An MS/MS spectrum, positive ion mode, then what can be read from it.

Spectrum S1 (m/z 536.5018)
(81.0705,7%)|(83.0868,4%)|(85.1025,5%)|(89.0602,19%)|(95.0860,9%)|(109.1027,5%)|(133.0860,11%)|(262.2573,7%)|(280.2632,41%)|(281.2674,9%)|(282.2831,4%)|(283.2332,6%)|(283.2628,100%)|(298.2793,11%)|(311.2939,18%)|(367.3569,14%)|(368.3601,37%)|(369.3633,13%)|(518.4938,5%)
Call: Small ions: 95.0860 C7H11+, 89.0602 C4H9O2+, 81.0705 C6H9+. Often a marker: 89.0602 (polyethylene glycol unit); isomers are possible. Elutes at 398 s.

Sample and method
Organism or sample type: Homo sapiens
Acquired on: Q Exactive
Preparation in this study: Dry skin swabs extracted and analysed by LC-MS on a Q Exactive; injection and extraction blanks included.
Clinical group: pre rupture
Time: 2 days since placement
Material: skin swab, left hip (dry swab)
Project: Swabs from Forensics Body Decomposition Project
Tags: Corpse, Swab, Decomposition
MassIVE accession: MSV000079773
